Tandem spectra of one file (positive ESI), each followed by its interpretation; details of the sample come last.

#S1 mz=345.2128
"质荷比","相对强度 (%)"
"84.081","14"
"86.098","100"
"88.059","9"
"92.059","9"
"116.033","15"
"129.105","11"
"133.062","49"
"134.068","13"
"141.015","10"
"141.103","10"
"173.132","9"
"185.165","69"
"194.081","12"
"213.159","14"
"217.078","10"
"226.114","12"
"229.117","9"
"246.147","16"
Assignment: Tentative composition C15H29N4O5+. RT 1.2 min.
Assigned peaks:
- m/z 84.081 C5H10N+
- m/z 86.098 C5H12N+
- m/z 133.062 C4H9N2O3+
- m/z 141.103 C7H13N2O+
- m/z 246.147 C10H20N3O4+ (loss of C5H9NO)
Structure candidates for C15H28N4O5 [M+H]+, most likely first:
- Leu-Val-Asn, CC(C)CC(N)C(=O)NC(C(=O)NC(CC(N)=O)C(=O)O)C(C)C: 0.21
- Val-Ile-Asn, CCC(C)C(NC(=O)C(N)C(C)C)C(=O)NC(CC(N)=O)C(=O)O: 0.06
- Ile-Val-Asn, CCC(C)C(N)C(=O)NC(C(=O)NC(CC(N)=O)C(=O)O)C(C)C: 0.04
- not listed: 0.69

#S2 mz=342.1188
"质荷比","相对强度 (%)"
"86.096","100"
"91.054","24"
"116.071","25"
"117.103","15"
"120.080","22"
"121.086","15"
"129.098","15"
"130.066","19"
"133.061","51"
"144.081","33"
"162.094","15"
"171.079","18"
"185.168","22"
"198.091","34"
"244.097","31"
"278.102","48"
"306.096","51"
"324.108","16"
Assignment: C15H20NO8+; most likely C15H19NO8 as [M+H]+. No structure assigned. Class: Carboxylic acids and derivatives. A better scan would help confirm this. RT 1.2 min.
Assigned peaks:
- m/z 86.096 C5H12N+
- m/z 91.054 C7H7+
- m/z 116.071 C5H10NO2+
- m/z 121.086 C5H13O3+
- m/z 130.066 C9H8N+
- m/z 144.081 C10H10N+
- m/z 198.091 C13H12NO+
- m/z 244.097 C14H14NO3+ (loss of CH6O5)
- m/z 324.108 C15H18NO7+ (loss of H2O)
Structure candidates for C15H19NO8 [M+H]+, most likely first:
- O=C(O)C(Cc1ccccc1)NCC(=O)C(O)C(O)C(O)C(=O)O: 0.12
- O=C(O)C(Cc1ccccc1)NC(=O)C1OC(O)C(O)C(O)C1O (in silico): 0.10
- not listed: 0.78

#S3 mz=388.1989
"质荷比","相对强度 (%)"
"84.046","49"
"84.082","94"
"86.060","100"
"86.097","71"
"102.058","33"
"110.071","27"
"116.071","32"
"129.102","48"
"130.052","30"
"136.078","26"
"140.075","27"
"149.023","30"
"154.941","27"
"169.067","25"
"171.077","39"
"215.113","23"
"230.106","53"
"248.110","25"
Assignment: Low-mass fragments fit 171.077 C7H11N2O3+, 116.071 C5H10NO2+, 86.097 C5H12N+, 86.060 C4H8NO+, 84.082 C5H10N+, 84.046 C4H6NO+. No formula scored well. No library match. RT 1.6 min.

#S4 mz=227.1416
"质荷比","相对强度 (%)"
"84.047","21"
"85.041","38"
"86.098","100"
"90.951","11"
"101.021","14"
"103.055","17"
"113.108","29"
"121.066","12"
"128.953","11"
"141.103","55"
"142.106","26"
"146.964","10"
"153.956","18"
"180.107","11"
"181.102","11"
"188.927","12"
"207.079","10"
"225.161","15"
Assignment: Low-mass fragments fit 141.103 C7H13N2O+, 121.066 C8H9O+, 113.108 C6H13N2+, 103.055 C8H7+. No formula scored well. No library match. RT 1.7 min.

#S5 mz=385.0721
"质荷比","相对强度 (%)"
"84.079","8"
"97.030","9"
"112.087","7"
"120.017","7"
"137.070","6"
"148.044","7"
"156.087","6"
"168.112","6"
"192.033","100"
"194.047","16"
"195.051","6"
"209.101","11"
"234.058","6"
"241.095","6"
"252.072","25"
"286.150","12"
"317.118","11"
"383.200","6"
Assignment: Low-mass fragments fit 112.087 C5H10N3+, 97.030 C5H5O2+. Ranked ion formulas (unconfirmed): C16H13N6O4S+ (67% of fragment height). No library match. RT 1.9 min.

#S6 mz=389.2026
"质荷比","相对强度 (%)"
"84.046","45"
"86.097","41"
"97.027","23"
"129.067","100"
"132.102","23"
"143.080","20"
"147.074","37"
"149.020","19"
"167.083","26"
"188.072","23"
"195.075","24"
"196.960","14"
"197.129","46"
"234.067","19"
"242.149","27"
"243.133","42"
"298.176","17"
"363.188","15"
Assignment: Low-mass fragments fit 86.097 C5H12N+. No formula scored well. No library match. RT 2.1 min.

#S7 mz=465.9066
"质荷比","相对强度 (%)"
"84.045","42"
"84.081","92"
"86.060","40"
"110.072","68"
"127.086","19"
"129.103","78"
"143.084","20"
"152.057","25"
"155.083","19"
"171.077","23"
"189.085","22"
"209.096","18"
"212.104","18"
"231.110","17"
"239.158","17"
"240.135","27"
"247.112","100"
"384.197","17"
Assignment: Low-mass fragments fit 171.077 C7H11N2O3+, 155.083 C7H11N2O2+, 129.103 C6H13N2O+, 110.072 C5H8N3+, 86.060 C4H8NO+, 84.081 C5H10N+, 84.045 C4H6NO+. No formula scored well. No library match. RT 2.2 min.

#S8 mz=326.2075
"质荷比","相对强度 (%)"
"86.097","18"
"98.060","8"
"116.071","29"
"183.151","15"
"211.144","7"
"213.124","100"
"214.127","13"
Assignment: [M+H]+ of C16H27N3O4; a weak lead is Ile-Pro-Pro, CCC(C)C(N)C(=O)N1CCCC1C(=O)N1CCCC1C(=O)O or something close to it. Class: Polypeptides. RT 2.3 min.
Assigned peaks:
- m/z 86.097 C5H12N+
- m/z 98.060 C5H8NO+
- m/z 116.071 C5H10NO2+
- m/z 183.151 C10H19N2O+
- m/z 213.124 C10H17N2O3+
Structure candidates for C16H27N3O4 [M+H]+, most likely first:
- Ile-Pro-Pro, CCC(C)C(N)C(=O)N1CCCC1C(=O)N1CCCC1C(=O)O: 0.34
- Leu-Pro-Pro, CC(C)CC(N)C(=O)N1CCCC1C(=O)N1CCCC1C(=O)O: 0.30
- not listed: 0.36

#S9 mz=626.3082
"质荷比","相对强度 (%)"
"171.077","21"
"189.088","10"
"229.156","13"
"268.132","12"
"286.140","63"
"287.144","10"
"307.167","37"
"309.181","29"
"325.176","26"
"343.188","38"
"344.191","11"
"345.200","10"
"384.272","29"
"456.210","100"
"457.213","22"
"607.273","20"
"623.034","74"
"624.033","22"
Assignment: Low-mass fragments fit 171.077 C7H11N2O3+. No formula scored well. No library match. RT 2.3 min.

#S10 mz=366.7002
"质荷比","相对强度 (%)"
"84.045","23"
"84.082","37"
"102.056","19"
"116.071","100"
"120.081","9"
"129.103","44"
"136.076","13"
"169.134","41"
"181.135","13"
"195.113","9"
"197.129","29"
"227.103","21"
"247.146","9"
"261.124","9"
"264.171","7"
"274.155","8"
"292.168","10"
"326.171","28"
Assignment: Low-mass fragments fit 129.103 C6H13N2O+, 120.081 C8H10N+, 116.071 C5H10NO2+, 102.056 C4H8NO2+, 84.082 C5H10N+, 84.045 C4H6NO+. No formula scored well. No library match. RT 2.3 min.

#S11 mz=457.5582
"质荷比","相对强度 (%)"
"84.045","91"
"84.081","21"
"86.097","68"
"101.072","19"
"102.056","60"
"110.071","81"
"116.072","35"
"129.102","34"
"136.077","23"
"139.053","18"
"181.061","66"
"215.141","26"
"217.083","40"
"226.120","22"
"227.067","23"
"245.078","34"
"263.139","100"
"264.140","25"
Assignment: Low-mass fragments fit 136.077 C8H10NO+, 116.072 C5H10NO2+, 110.071 C5H8N3+, 102.056 C4H8NO2+, 86.097 C5H12N+, 84.081 C5H10N+, 84.045 C4H6NO+. No formula scored well. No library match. RT 2.5 min.

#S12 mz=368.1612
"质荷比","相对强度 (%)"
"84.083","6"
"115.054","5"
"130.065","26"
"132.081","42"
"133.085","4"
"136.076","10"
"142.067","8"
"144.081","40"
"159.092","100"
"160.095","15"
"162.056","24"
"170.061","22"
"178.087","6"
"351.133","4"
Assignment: [M+H]+ of C20H21N3O4; a weak lead is Tryptophyltyrosine, NC(Cc1c[nH]c2ccccc12)C(=O)NC(Cc1ccc(O)cc1)C(=O)O or something close to it. Class: Carboxylic acids and derivatives. RT 2.5 min.
Assigned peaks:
- m/z 130.065 C9H8N+
- m/z 132.081 C9H10N+
- m/z 136.076 C8H10NO+
- m/z 144.081 C10H10N+
- m/z 159.092 C10H11N2+
- m/z 162.056 C9H8NO2+
- m/z 170.061 C11H8NO+
- m/z 178.087 C10H12NO2+
Structure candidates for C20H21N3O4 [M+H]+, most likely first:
- Tryptophyltyrosine, NC(Cc1c[nH]c2ccccc12)C(=O)NC(Cc1ccc(O)cc1)C(=O)O: 0.69
- YW dipeptide, NC(Cc1ccc(O)cc1)C(=O)NC(Cc1c[nH]c2ccccc12)C(=O)O: 0.04
- not listed: 0.27

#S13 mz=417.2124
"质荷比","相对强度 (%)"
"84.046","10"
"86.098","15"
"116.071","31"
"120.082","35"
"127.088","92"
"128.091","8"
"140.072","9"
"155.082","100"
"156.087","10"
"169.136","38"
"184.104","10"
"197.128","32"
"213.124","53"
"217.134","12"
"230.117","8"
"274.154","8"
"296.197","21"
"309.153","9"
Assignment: C21H29N4O5+; most likely C21H28N4O5 as [M+H]+. No structure assigned. A better scan would help confirm this. RT 2.5 min.
Assigned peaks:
- m/z 84.046 C4H6NO+
- m/z 86.098 C5H12N+
- m/z 116.071 C5H10NO2+
- m/z 120.082 C8H10N+
- m/z 127.088 C6H11N2O+
- m/z 155.082 C7H11N2O2+
- m/z 213.124 C10H17N2O3+
- m/z 217.134 C13H17N2O+
- m/z 296.197 C15H26N3O3+
Structure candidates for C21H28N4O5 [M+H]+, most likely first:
- NCC(=O)N1CCCC1C(=O)NC(Cc1ccccc1)C(=O)N1CCCC1C(=O)O (in silico): 0.13
- not listed: 0.87

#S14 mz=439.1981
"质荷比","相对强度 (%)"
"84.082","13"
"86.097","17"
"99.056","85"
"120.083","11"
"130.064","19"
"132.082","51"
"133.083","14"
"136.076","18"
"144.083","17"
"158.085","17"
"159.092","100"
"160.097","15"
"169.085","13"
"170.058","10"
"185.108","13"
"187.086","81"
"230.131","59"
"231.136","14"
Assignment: C23H27N4O5+; most likely C23H26N4O5 as [M+H]+. No structure assigned. RT 2.6 min.
Assigned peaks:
- m/z 84.082 C5H10N+
- m/z 86.097 C5H12N+
- m/z 99.056 C4H7N2O+
- m/z 132.082 C9H10N+
- m/z 136.076 C8H10NO+
- m/z 158.085 C10H10N2+•
- m/z 159.092 C10H11N2+
- m/z 169.085 C7H11N3O2+•
- m/z 170.058 C8H10O4+•
- m/z 185.108 C12H13N2+
- m/z 230.131 C15H18O2+•
Structure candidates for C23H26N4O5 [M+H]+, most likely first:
- CC(N)C(=O)NC(Cc1c[nH]c2ccccc12)C(=O)NC(Cc1ccc(O)cc1)C(=O)O: 0.45
- CC(NC(=O)C(N)Cc1c[nH]c2ccccc12)C(=O)NC(Cc1ccc(O)cc1)C(=O)O: 0.07
- not listed: 0.48

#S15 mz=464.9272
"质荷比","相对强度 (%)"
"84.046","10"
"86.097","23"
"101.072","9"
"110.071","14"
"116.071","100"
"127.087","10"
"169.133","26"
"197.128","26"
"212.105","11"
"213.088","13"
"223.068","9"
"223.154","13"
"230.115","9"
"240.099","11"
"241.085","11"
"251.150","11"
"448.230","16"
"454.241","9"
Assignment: Low-mass fragments fit 127.087 C6H11N2O+, 116.071 C5H10NO2+, 110.071 C5H8N3+, 101.072 C4H9N2O+, 86.097 C5H12N+. No formula scored well. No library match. RT 2.7 min.

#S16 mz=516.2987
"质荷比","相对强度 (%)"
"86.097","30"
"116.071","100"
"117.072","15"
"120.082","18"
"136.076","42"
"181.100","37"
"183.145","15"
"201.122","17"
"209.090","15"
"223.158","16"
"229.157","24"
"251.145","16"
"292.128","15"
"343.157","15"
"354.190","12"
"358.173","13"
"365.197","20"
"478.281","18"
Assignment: Low-mass fragments fit 136.076 C8H10NO+, 120.082 C8H10N+, 116.071 C5H10NO2+, 86.097 C5H12N+. No formula scored well. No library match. RT 2.8 min.

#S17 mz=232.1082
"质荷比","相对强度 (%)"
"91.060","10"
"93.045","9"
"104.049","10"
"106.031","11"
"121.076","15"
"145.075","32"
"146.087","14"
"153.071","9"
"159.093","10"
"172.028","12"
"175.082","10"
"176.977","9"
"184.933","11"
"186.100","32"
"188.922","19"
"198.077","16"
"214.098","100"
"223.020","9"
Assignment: C12H14N3O2+; most likely C12H13N3O2 as [M+H]+. No structure assigned. RT 2.9 min.

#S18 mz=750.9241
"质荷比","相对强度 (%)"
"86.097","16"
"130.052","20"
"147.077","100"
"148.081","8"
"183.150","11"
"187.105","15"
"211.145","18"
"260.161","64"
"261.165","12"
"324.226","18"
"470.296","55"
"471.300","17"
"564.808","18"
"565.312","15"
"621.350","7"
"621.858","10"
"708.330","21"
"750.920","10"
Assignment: Low-mass fragments fit 147.077 C5H11N2O3+, 86.097 C5H12N+. No formula scored well. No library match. RT 3.4 min.

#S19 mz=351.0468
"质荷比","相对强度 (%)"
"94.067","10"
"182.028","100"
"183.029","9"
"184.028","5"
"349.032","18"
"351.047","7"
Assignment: C15H15N2O4S2+; most likely C15H14N2O4S2 as [M+H]+. No structure assigned. RT 3.8 min.
Assigned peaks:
- m/z 182.028 C8H8NO2S+
- m/z 351.047 precursor

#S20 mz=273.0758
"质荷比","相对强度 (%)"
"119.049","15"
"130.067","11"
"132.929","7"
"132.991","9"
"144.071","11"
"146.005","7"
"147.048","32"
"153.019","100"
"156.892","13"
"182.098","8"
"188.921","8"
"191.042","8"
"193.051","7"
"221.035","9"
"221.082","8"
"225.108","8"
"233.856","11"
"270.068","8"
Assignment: [M+H]+ of C15H12O5; a weak lead is naringenin, O=C1CC(c2ccc(O)cc2)Oc2cc(O)cc(O)c21 or something close to it. RT 3.8 min.
Assigned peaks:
- m/z 153.019 C7H5O4+
- m/z 193.051 C10H9O4+ (loss of C5H4O)
Structure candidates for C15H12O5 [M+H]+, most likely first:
- naringenin, O=C1CC(c2ccc(O)cc2)Oc2cc(O)cc(O)c21: 0.10
- Naringenin chalcone, O=C(C=Cc1ccc(O)cc1)c1c(O)cc(O)cc1O: 0.07
- not listed: 0.83

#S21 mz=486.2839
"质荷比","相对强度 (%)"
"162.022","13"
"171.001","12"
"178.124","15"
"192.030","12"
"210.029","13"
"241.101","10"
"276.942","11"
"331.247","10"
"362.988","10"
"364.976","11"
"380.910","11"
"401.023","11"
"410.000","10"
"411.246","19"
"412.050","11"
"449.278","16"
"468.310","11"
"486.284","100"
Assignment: Tentative composition C26H41NNaO6+. Another ion of the same compound would help confirm this. RT 3.9 min.

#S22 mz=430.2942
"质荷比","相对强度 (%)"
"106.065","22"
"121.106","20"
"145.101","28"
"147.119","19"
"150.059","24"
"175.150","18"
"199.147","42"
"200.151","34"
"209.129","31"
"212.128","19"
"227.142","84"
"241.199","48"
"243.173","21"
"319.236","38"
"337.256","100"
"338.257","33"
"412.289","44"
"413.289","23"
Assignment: Tentative composition C26H40NO4+. RT 4.3 min.

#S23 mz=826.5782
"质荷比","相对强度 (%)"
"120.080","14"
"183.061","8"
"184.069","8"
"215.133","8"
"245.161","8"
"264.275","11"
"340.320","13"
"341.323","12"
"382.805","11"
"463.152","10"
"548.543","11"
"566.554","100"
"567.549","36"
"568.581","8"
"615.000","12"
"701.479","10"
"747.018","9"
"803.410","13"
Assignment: Tentatively the lipid PI-Cer 36:0;O3 (C42H84NO12P, [M+H]+). A better scan would help confirm this. RT 5.5 min.
Assigned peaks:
- m/z 341.323 C25H41+
- m/z 548.543 C36H70NO2+
- m/z 566.554 C36H72NO3+

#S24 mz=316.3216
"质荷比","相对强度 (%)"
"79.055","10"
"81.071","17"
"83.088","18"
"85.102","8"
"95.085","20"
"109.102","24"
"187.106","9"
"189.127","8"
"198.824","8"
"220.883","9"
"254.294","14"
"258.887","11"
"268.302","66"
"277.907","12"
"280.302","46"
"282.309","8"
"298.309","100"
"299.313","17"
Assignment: The ion is C19H42NO2+. RT 5.7 min.

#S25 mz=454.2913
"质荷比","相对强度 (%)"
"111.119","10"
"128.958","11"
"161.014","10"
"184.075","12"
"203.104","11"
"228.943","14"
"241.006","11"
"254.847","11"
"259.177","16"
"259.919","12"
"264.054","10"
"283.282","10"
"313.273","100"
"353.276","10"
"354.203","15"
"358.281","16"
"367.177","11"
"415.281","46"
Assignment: The ion is C21H45NO7P+. A better scan would help confirm this. RT 6.1 min.

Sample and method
Organism: Bacteroides finegoldii
Mass spectrometer: maXis
Material: bacterial culture
Strain: Bacteroides finegoldii CL09T03C10
Extract: methanol
Time: 72 h anaerobic incubation
Method: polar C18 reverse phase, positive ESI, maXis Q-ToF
Medium: fecal culture medium with bile salts
Project: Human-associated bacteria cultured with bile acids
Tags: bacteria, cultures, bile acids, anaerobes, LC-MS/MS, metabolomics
